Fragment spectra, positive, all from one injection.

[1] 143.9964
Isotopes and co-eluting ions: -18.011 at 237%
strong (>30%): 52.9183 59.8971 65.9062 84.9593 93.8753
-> Likely inorganic or metal-containing ion. RT = 685 s Energy setting: 35.

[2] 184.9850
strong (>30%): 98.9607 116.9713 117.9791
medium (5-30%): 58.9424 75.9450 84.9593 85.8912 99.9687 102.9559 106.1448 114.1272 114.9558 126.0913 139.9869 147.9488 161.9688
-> Likely inorganic or metal-containing ion. RT = 686 s Energy setting: 35.

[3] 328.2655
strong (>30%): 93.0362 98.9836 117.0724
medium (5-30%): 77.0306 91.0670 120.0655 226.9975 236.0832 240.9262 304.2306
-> Best ion formula, uncertain: C19H38NOS+. This ion alone may not settle the call. Much of the strong signal is not assigned to this ion. The spectrum may be mixed. RT = 684 s Energy setting: 35.

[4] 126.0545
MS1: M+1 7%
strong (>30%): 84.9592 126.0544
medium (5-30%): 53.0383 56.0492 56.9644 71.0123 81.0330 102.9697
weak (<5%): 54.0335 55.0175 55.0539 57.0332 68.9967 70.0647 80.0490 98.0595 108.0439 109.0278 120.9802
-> Ion C6H8NO2+, likely [M+H]+ of C6H7NO2; structure open. RT = 684 s Energy setting: 35.

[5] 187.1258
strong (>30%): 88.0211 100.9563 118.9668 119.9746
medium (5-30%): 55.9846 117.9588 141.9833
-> Best ion formula, uncertain: C9H19N2S+. Much of the strong signal is not assigned to this ion. RT = 683 s Energy setting: 35.

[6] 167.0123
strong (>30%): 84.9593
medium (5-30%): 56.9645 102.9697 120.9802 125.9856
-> Reads as calcium adduct ion (CaC5H7N2O2+). RT = 683 s Energy setting: 35.

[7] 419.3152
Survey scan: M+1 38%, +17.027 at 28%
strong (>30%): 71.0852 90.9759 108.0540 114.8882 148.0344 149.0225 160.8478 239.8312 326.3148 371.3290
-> The ion is C26H43O4+. A better scan would help confirm this. Much of the strong signal is not assigned to this ion. RT = 686 s Energy setting: 35.

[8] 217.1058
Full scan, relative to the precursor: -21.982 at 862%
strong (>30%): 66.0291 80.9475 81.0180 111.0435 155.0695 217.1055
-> The ion is C10H17O5+. Possibly formed in the source. RT = 685 s Energy setting: 35.
Annotated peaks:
- 217.1055 precursor
- 155.0695 C8H11O3+ (loss of C2H6O2)
- 111.0435 C6H7O2+
- 81.0180 CH5O4+

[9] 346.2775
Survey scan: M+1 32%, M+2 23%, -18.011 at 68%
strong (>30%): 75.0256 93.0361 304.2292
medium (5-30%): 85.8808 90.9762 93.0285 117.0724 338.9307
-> Best ion formula, uncertain: C19H40NO2S+. A better scan would help confirm this. RT = 686 s Energy setting: 35.
Annotated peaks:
- 304.2292 C16H34NO2S+ (loss of C3H6)
- 117.0724 C6H13S+
- 93.0361 C3H9OS+
- 75.0256 C3H7S+

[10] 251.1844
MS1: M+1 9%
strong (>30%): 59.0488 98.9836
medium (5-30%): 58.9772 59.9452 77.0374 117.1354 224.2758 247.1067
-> Best ion formula, uncertain: C12H27O5+. Much of the strong signal is not assigned to this ion. RT = 685 s Energy setting: 35.

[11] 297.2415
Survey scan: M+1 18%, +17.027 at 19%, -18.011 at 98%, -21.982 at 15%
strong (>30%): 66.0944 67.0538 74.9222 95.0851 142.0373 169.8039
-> Best ion formula, uncertain: C18H33O3+. Much of the strong signal is not assigned to this ion. RT = 686 s Energy setting: 35.

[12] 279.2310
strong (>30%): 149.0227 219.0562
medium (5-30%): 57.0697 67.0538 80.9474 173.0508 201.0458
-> Best ion formula, uncertain: C18H31O2+. This ion alone may not settle the call. Much of the strong signal is not assigned to this ion. The spectrum may be mixed. RT = 685 s Energy setting: 35.

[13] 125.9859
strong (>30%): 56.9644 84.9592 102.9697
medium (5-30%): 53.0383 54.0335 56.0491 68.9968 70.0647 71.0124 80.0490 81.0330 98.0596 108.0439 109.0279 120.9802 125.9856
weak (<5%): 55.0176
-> Reads as calcium adduct ion (CaC3H4NO2+). The spectrum may be mixed. RT = 684 s Energy setting: 35.

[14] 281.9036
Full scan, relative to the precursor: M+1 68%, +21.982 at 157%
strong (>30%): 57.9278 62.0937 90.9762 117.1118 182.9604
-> Likely inorganic or metal-containing ion. RT = 684 s Energy setting: 35.

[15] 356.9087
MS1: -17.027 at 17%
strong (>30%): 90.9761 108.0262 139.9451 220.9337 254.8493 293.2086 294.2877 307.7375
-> Likely inorganic or metal-containing ion. RT = 685 s Energy setting: 35.

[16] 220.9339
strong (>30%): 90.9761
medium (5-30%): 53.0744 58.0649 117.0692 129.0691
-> No confident match or formula. RT = 686 s Energy setting: 35.

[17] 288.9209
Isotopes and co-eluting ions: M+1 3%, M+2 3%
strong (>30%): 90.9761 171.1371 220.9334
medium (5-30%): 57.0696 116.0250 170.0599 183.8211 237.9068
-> Unknown. RT = 685 s Energy setting: 35.

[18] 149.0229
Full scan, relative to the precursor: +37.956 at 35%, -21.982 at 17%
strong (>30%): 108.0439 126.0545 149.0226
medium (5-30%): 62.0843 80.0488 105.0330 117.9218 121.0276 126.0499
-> The ion is C8H5O3+. A better scan would help confirm this. Much of the strong signal is not assigned to this ion. RT = 683 s Energy setting: 35.

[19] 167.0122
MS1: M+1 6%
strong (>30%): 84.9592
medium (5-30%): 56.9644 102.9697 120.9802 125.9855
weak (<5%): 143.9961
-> Reads as calcium adduct ion (CaC5H7N2O2+). RT = 686 s Energy setting: 35.

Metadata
Species: Homo sapiens
Acquired on: Obitrap ID-X Tribrid
Clinical group: deceased body donor
Decomposition stage: Fresh
Material: tibial bone
Time: 2-10 days (fresh, pre-placement)
Method: HILIC, positive ESI, metabolomics
Dataset: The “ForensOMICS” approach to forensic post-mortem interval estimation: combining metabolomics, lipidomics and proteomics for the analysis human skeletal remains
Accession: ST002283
